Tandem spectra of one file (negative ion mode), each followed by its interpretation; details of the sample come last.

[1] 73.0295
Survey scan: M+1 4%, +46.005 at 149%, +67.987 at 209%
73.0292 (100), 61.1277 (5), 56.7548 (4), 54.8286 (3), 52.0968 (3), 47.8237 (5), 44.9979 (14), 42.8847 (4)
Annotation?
Ion formula C3H5O2-; adduct and structure open. This scan alone may not settle the call. RT 81 s. Collision energy 35.

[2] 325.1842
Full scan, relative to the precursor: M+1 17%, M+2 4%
325.1838 (100, C18H29O3S- (precursor)), 198.0351 (13, C9H10O3S-•), 197.0273 (32, C9H9O3S-), 184.0194 (22, C8H8O3S-•), 183.0117 (98, C8H7O3S-), 170.0038 (4), 79.9571 (3), 59.0135 (7, C2H3O2-)
Annotation?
[M-H]- of C18H30O3S; a weak lead is 4-dodecan-6-ylbenzenesulfonic acid, CCCCCCC(CCCCC)c1ccc(S(=O)(=O)O)cc1 or something close to it. Class: Benzene and substituted derivatives. RT 85 s. Collision energy 35.
Possible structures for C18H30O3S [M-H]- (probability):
4-dodecan-3-ylbenzenesulfonic acid, CCCCCCCCCC(CC)c1ccc(S(=O)(=O)O)cc1 (30%)
4-dodecan-2-ylbenzenesulfonic acid, CCCCCCCCCCC(C)c1ccc(S(=O)(=O)O)cc1 (9%)
4-dodecan-6-ylbenzenesulfonic acid, CCCCCCC(CCCCC)c1ccc(S(=O)(=O)O)cc1 (3%)
4-(4,6,8-trimethylnonan-3-yl)benzenesulfonic acid, CCC(c1ccc(S(=O)(=O)O)cc1)C(C)CC(C)CC(C)C (3%)
other (55%)

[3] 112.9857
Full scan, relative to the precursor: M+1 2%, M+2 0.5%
68.9955 (100, CF3- (loss of CO2)), 40.0189 (3)
What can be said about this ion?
Likely Trifluoroacetic acid, O=C(O)C(F)(F)F (C2HF3O2, [M-H]-). Class: Carboxylic acids and derivatives. RT 83 s. Collision energy 35.
Possible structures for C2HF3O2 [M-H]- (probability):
Trifluoroacetic acid, O=C(O)C(F)(F)F (82%)
other (18%)

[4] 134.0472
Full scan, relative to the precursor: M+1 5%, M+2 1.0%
134.0469 (100, C5H4N5- (precursor)), 116.9205 (12), 107.0360 (64, C4H3N4- (loss of HCN)), 103.9379 (1), 101.9334 (11), 100.9257 (5), 93.0091 (25), 92.0251 (31, C4H2N3- (loss of CH2N2)), 80.9649 (8), 80.0252 (1), 79.9571 (2), 68.0252 (4), 65.0142 (12, C3HN2- (loss of C2H3N3)), 64.0064 (2), 41.0142 (2)
What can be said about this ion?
Likely Adenine, Nc1nc[nH]c2ncnc1-2 (C5H5N5, [M-H]-). RT 80 s. Collision energy 35.
Possible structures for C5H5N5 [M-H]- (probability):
Adenine, Nc1nc[nH]c2ncnc1-2 (88%)
other (12%)

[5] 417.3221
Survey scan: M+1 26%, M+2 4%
60.0169 (9), 59.0136 (100, C2H3O2-)
Best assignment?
Ion formula C23H45O6-; adduct and structure open. RT 83 s. Collision energy 35.

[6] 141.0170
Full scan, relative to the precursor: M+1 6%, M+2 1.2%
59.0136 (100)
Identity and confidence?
Reads as salt cluster ion (C4H6O4Na-). RT 89 s. Collision energy 35.

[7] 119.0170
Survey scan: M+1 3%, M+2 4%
59.0136 (100, C2H3O2- (loss of C2H4S))
Identity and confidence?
Tentative composition C4H7O2S-. This ion alone may not settle the call. RT 81 s. Collision energy 35.

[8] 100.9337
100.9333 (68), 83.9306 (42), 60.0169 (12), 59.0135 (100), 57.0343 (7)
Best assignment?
Unknown. RT 81 s. Collision energy 35.

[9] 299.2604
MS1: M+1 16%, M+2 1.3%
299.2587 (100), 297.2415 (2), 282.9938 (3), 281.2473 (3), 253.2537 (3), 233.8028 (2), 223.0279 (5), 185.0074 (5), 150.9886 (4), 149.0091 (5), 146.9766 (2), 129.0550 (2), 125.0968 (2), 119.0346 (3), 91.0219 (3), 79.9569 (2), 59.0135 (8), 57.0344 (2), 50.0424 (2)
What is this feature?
Tentative composition C18H35O3-. This scan alone may not settle the call. RT 89 s. Collision energy 35.

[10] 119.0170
59.0136 (100, C2H3O2- (loss of C2H4S))
What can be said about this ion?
Tentative composition C4H7O2S-. This ion alone may not settle the call. The spectrum may be mixed. RT 86 s. Collision energy 35.

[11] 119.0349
59.0136 (100, C2H3O2- (loss of C2H4O2))
What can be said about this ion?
Ion formula C4H7O4-; adduct and structure open. This ion alone may not settle the call. The spectrum may be mixed. RT 89 s. Collision energy 35.

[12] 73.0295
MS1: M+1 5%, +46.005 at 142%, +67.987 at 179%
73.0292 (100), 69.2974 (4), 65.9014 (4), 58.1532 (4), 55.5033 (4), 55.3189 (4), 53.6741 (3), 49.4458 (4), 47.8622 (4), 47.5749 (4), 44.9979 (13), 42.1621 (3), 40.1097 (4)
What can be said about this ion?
Ion formula C3H5O2-; adduct and structure open. This scan alone may not settle the call. RT 87 s. Collision energy 35.

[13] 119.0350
59.0136 (100, C2H3O2- (loss of C2H4O2))
Best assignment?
Ion formula C4H7O4-; adduct and structure open. This ion alone may not settle the call. The spectrum may be mixed. RT 84 s. Collision energy 35.

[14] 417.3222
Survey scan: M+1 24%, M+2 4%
59.0135 (100, C2H3O2-)
What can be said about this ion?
Ion formula C23H45O6-; adduct and structure open. This scan alone may not settle the call. RT 88 s. Collision energy 35.

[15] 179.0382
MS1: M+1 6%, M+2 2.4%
92.0265 (3), 59.0136 (100, C2H3O2-)
Which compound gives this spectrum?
Likely formula C6H12O4S ([M-H]-, ion C6H11O4S-). This scan alone may not settle the call. RT 83 s. Collision energy 35.

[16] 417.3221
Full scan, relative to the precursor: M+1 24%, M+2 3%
59.0136 (100, C2H3O2-)
What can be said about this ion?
Ion formula C23H45O6-; adduct and structure open. This scan alone may not settle the call. RT 82 s. Collision energy 35.

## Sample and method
Organism or sample type: Homo sapiens
Acquired on: Thermo Orbitrap Fusion Lumos Tribrid
Preparation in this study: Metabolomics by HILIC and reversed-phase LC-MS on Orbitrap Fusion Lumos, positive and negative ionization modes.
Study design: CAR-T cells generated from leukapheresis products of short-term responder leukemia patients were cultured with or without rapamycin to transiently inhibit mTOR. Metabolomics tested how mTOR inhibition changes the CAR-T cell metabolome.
This injection: method: HILIC negative mode; treatment: rapamycin (mTOR inhibitor); material: CAR-T cells; health: leukemia, short-term responder to CD19 CAR T therapy
Project: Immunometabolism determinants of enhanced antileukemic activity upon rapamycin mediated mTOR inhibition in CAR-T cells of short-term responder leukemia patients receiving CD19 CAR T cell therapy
